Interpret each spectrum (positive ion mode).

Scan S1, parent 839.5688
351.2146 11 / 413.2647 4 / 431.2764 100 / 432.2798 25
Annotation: Tentative composition C48H80NaO10+. This scan alone may not settle the call. Confidence 0.86. Eluted at 244 s.

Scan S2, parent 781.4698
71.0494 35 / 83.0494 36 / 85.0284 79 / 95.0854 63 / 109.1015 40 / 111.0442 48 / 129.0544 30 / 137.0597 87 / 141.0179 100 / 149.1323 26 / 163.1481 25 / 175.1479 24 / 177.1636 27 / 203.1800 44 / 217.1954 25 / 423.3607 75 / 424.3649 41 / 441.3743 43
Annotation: Ion C42H69O13+, likely [M+H]+ of C42H68O13; structure open. Confidence 0.90. Eluted at 265 s.

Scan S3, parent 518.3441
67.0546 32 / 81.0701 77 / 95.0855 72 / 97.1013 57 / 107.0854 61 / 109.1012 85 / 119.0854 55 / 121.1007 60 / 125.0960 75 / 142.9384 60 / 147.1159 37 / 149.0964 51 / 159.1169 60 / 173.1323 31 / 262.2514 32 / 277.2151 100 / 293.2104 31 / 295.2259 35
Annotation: Tentative composition C30H48NO6+. This scan alone may not settle the call. Confidence 0.90. Eluted at 281 s.

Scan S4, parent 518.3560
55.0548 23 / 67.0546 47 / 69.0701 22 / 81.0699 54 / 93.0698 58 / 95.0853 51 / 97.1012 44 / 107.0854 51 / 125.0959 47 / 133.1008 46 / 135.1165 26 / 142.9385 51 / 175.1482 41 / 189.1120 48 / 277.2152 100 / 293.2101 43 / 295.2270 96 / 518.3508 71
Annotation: Low-mass fragments fit 95.0853 C7H11+, 93.0698 C7H9+, 81.0699 C6H9+. Ranked ion formulas (unconfirmed): C25H54NNaO6P+ (95% of fragment height). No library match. Eluted at 282 s.

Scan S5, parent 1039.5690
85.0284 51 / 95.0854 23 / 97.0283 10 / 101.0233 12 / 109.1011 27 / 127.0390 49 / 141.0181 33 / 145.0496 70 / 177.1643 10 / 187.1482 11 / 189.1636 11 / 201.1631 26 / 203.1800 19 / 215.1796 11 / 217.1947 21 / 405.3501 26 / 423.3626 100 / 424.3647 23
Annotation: Low-mass fragments fit 109.1011 C8H13+, 95.0854 C7H11+, 85.0284 C4H5O2+. Formula: undetermined. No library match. Eluted at 284 s.

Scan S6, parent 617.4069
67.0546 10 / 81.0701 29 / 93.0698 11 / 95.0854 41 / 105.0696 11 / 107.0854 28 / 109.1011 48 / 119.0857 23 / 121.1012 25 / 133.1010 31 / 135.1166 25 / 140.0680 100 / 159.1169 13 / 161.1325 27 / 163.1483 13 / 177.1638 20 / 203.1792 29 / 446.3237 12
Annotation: Tentative composition C36H57O8+. This scan alone may not settle the call. Confidence 0.75. Eluted at 287 s.

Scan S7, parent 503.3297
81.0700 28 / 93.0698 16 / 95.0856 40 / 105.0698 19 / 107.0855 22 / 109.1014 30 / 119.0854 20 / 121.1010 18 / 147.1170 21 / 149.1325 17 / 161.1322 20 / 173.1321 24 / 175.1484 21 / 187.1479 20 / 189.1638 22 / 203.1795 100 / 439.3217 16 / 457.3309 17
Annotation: Low-mass fragments fit 109.1014 C8H13+, 95.0856 C7H11+, 81.0700 C6H9+. Ranked ion formulas (unconfirmed): C29H47N2O3S+ (96% of fragment height). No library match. Eluted at 292 s.

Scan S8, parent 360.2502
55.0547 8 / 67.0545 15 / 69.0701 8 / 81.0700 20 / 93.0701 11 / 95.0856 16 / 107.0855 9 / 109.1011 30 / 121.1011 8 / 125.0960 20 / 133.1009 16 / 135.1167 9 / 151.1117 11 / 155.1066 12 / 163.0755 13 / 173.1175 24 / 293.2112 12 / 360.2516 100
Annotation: Tentatively the lipid NAE 18:3;O (C20H35NO3, [M+Na]+). This ion alone may not settle the call. Confidence 0.65. Eluted at 298 s.

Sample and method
Species: Mus musculus
Acquired on: Q Exactive
Preparation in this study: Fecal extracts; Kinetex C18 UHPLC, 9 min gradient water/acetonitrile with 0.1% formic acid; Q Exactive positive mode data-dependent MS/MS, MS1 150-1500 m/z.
Method: C18 UHPLC, Q Exactive, positive mode
Strain: C57BL/6N
Material: feces
Title: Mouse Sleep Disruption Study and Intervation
